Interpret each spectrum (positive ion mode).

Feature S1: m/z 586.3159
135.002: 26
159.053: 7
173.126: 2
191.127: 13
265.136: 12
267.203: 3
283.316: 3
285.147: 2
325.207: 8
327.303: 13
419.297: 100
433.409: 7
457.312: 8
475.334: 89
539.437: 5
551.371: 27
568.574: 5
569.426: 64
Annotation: Ion formula C36H44NO6+; adduct and structure open. A better scan would help confirm this. Much of the strong signal is not assigned to this ion. Observed at 856 s.

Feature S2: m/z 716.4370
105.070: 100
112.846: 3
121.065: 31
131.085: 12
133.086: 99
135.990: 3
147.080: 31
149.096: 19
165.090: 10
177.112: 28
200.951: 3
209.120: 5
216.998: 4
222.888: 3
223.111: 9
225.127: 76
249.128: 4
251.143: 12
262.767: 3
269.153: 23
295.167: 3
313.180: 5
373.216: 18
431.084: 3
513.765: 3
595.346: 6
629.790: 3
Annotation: Tentative formulas, best first: C40H62NO10+ (93% of fragment height). Assuming C40H62NO10+: main product ions: 595.346 C32H51O10+, 373.216 C26H29O2+, 313.180 C20H25O3+, 269.153 C18H21O2+, 251.143 C18H19O+, 225.127 C16H17O+, 223.111 C16H15O+, 216.998 C7H5O8+, 165.090 C10H13O2+, 149.096 C10H13O+, 147.080 C10H11O+, 131.085 C10H11+, 121.065 C8H9O+, 105.070 C8H9+. Observed at 819 s.

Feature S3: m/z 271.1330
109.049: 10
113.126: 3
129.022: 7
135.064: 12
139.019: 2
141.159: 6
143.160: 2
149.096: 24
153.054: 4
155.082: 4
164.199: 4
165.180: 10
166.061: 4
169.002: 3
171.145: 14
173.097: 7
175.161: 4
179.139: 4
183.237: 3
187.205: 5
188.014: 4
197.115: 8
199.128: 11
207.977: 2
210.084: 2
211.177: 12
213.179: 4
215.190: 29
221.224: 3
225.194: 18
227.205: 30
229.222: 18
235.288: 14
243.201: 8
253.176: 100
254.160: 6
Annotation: Ion formula C17H19O3+; adduct and structure open. A better scan would help confirm this. Much of the strong signal is not assigned to this ion. Observed at 688 s.

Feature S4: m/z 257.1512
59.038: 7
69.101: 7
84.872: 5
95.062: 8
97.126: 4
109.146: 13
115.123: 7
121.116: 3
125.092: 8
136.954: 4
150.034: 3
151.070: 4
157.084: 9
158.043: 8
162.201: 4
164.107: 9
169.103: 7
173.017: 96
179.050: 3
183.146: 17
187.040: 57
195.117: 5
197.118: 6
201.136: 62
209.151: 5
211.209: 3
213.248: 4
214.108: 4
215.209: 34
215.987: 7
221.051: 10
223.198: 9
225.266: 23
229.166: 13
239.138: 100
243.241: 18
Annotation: Ion formula C15H22NaO2+; adduct and structure open. This ion alone may not settle the call. Much of the strong signal is not assigned to this ion. Observed at 814 s.

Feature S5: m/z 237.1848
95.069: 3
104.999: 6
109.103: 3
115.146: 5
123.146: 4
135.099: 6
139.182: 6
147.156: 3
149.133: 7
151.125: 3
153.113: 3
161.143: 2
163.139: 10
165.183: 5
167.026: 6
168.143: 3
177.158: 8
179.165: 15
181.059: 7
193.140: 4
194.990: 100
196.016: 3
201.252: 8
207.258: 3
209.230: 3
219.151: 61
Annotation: Best ion formula, uncertain: C15H25O2+. A better scan would help confirm this. Much of the strong signal is not assigned to this ion. Observed at 885 s.

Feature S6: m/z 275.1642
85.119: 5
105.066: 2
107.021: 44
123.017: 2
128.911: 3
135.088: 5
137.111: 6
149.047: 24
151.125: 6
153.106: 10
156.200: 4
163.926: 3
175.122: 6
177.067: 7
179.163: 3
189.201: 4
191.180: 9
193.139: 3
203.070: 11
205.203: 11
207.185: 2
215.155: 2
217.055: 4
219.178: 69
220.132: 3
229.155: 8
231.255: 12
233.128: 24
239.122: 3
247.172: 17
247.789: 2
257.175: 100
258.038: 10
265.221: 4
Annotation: Ion formula C17H23O3+; adduct and structure open. A better scan would help confirm this. Much of the strong signal is not assigned to this ion. Observed at 746 s.

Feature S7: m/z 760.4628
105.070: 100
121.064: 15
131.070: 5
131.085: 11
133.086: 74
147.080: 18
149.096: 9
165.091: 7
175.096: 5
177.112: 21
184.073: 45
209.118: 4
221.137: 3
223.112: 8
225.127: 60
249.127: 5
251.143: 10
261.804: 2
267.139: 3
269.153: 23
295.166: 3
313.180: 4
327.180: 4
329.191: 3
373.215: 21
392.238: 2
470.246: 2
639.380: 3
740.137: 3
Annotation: By mass alone: 149.096 C10H13O+, 133.086 C6H13O3+, 131.085 C10H11+, 105.070 C8H9+. Often a marker: 133.086 (polyethylene glycol unit); isomers are possible. Observed at 810 s.

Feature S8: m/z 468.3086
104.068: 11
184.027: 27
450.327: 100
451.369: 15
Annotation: Best ion formula, uncertain: C22H47NO7P+. Much of the strong signal is not assigned to this ion. Observed at 903 s.

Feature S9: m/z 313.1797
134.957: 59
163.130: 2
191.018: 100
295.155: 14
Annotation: Ion formula C20H25O3+; adduct and structure open. A better scan would help confirm this. Much of the strong signal is not assigned to this ion. Observed at 864 s.

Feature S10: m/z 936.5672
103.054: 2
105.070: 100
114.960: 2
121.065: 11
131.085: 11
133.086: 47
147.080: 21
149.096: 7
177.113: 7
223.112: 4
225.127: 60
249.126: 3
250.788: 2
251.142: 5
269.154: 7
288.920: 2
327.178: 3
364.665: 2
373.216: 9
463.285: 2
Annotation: By mass alone: 133.086 C6H13O3+, 131.085 C10H11+, 121.065 C8H9O+, 105.070 C8H9+. Often a marker: 133.086 (polyethylene glycol unit); isomers are possible. Observed at 769 s.

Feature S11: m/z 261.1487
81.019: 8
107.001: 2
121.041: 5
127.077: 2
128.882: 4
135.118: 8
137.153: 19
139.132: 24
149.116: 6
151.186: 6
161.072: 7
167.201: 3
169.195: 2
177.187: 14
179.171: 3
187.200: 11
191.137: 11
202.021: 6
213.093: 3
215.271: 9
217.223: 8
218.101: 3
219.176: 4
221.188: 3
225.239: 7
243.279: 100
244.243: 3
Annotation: Ion formula C16H21O3+; adduct and structure open. A better scan would help confirm this. Much of the strong signal is not assigned to this ion. Observed at 840 s.

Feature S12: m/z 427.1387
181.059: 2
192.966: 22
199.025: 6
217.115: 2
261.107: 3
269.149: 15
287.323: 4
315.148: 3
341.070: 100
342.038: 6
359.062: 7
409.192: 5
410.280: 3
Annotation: Best ion formula, uncertain: C23H23O8+. A better scan would help confirm this. Much of the strong signal is not assigned to this ion. Observed at 686 s.

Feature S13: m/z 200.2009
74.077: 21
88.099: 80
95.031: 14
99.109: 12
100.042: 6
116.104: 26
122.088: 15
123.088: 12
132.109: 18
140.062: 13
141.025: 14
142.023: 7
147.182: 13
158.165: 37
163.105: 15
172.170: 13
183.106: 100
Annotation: Ion C12H26NO+, likely [M+H]+ of C12H25NO; structure open. Much of the strong signal is not assigned to this ion. Observed at 826 s.

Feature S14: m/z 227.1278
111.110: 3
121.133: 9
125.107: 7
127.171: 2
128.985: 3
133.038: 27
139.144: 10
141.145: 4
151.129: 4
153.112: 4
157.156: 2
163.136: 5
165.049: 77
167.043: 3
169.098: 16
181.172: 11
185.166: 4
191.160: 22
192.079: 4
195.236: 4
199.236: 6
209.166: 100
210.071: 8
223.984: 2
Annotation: Ion formula C12H19O4+; adduct and structure open. A better scan would help confirm this. Much of the strong signal is not assigned to this ion. Observed at 946 s.

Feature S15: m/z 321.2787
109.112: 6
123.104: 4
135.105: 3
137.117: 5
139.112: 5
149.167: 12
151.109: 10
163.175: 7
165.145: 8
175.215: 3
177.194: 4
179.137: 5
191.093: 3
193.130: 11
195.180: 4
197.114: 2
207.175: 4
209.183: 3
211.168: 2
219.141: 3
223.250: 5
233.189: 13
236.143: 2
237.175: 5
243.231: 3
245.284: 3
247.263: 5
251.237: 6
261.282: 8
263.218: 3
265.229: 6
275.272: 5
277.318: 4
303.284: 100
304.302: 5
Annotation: Best ion formula, uncertain: C21H37O2+. Much of the strong signal is not assigned to this ion. Observed at 957 s.

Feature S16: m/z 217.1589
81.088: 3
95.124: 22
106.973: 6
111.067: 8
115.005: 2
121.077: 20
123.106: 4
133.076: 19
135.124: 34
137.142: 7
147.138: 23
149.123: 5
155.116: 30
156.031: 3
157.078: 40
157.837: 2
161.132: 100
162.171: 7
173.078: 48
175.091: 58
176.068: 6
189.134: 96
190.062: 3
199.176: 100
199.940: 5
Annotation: Ion formula C15H21O+; adduct and structure open. A better scan would help confirm this. Much of the strong signal is not assigned to this ion. Observed at 750 s.

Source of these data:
Source: Homo sapiens
MS platform: LTQ Orbitrap Velos
Study design: Primary human lung fibroblasts were infected with recombinant MERS coronavirus (icMERS-CoV) or mock-infected, and cells were collected over a 0 to 48 h time course for lipidomics. The design compares infected with time-matched mock cells, with five replicates per condition.
This injection: treatment: icMERS-CoV infection; material: primary lung fibroblasts; time: 24 h; method: lipidomics LC-MS/MS, positive mode, HSS T3, LTQ Orbitrap Velos
Title: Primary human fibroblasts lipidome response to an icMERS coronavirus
